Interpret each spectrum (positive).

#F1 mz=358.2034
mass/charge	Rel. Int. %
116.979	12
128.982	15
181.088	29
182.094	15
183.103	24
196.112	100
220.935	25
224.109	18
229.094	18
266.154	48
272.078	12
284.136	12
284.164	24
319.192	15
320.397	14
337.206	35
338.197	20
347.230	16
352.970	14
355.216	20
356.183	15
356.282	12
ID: Neutral losses: HF to 338.197. RT = 10.2 min

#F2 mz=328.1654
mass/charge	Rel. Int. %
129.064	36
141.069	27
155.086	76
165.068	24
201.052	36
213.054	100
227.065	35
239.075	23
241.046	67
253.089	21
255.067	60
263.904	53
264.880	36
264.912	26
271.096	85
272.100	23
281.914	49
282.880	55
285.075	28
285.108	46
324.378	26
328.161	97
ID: Tentative formulas, best first: C18H22N3O3+, score 0.39. RT = 15.0 min

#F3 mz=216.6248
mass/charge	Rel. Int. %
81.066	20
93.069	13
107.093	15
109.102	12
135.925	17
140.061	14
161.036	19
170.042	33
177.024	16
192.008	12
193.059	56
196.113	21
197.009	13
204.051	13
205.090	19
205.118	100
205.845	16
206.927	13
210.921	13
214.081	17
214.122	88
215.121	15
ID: Unknown. RT = 9.7 min

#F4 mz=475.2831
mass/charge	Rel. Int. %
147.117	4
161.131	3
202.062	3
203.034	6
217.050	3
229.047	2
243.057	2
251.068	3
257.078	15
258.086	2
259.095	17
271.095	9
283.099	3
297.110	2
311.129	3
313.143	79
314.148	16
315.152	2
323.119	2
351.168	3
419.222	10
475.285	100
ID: Tentative formulas, best first: C31H39O4+, score 0.60; C23H43N2O6S+, score 0.15. If C31H39O4+: main product ions: 419.222 C27H31O4+, 313.143 C19H21O4+, 271.095 C16H15O4+, 259.095 C15H15O4+, 257.078 C15H13O4+, 217.050 C12H9O4+, 203.034 C11H7O4+, 147.117 C11H15+. RT = 11.2 min

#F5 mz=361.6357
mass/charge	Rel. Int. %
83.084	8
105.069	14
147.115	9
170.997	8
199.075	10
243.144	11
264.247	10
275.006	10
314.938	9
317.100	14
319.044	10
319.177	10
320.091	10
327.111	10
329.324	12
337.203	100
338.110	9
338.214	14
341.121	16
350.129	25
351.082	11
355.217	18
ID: Fragments with one fitting formula: 105.069 C8H9+, 83.084 C6H11+. RT = 9.6 min

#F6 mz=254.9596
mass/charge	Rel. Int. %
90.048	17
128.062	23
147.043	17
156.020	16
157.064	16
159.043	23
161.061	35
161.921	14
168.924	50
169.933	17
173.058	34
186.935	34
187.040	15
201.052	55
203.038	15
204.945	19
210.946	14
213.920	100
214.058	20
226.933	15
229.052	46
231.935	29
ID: Unassigned. RT = 15.0 min

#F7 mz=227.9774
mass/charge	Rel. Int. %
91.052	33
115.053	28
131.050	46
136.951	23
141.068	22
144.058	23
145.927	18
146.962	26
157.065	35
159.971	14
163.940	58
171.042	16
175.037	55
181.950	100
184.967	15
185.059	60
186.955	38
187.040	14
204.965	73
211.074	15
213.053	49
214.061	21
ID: No annotation. RT = 15.0 min

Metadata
Organism: Citrus sinensis
Mass spectrometer: maXis 4G
Preparation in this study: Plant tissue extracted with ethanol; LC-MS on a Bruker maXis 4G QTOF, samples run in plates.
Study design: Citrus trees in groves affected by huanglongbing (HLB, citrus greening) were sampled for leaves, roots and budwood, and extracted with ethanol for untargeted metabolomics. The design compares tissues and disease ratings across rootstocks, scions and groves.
Material: Roots
Hlb disease rating: 5
Strain: Valencia
Health: Sick
Genotype: rootstock: Swingle
Project: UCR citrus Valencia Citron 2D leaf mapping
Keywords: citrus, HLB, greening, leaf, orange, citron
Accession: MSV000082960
